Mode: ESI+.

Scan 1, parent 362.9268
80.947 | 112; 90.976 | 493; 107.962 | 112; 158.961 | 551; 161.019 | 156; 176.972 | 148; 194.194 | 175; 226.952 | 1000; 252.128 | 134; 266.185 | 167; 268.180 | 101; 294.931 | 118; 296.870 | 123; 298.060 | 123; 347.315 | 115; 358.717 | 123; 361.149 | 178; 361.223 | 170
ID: Likely inorganic or metal-containing ion. A better scan would help confirm this. Estimated probability 0.78. Observed at 9.8 min.

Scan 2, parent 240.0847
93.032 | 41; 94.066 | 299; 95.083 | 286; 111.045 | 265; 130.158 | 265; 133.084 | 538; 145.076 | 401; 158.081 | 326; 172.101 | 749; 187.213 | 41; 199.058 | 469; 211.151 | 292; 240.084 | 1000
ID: Small ions: 111.045 C6H7O2+, 94.066 C6H8N+. No confident formula. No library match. Observed at 9.9 min.

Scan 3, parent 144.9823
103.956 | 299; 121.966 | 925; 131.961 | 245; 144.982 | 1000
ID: Best ion formula, uncertain: C5H2N2NaS+. A better scan would help confirm this. Much of the strong signal is not assigned to this ion. Observed at 9.9 min.

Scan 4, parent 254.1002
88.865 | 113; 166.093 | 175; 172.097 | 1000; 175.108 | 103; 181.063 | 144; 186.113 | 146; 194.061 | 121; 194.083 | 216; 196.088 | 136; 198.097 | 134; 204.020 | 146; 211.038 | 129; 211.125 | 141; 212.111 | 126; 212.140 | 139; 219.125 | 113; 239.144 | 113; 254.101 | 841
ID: Composition C10H17NNaO5+; not identified further. A better scan would help confirm this. Observed at 9.9 min.

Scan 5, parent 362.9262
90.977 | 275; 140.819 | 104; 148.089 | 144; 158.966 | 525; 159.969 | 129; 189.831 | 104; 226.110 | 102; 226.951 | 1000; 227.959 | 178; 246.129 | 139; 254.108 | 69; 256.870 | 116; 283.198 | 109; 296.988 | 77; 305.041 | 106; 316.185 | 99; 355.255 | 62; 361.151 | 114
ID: Likely inorganic or metal-containing ion. Estimated probability 0.80. Observed at 9.9 min.

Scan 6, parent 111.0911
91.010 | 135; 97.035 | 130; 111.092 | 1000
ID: Best ion formula, uncertain: C6H11N2+. A better scan would help confirm this. Observed at 10.0 min.

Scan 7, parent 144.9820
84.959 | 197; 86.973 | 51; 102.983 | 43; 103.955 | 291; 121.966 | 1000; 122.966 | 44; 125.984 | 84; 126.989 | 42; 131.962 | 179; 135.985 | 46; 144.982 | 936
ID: Likely inorganic or metal-containing ion. Estimated probability 0.80. Observed at 10.0 min.

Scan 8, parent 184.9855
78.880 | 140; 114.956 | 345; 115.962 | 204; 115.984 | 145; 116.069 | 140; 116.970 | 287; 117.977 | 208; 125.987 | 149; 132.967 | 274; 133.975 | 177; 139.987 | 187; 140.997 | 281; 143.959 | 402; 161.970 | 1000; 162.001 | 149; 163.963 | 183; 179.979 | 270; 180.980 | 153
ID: Likely inorganic or metal-containing ion. A better scan would help confirm this. Estimated probability 0.78. Observed at 10.0 min.

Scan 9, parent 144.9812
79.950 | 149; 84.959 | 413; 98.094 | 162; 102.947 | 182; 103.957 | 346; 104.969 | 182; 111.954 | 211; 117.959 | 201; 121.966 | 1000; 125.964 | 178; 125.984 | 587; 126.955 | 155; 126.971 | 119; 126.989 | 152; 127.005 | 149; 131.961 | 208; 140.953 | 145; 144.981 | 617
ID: Likely inorganic or metal-containing ion. A better scan would help confirm this. Estimated probability 0.75. Observed at 10.0 min.

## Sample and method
Source: Homo sapiens
Acquired on: maXis
Clinical group: healthy
Treatment: personal products before study
Material: skin swab, Face
Method: C18 positive ESI, maXis Q-TOF
Time: week 0
Study: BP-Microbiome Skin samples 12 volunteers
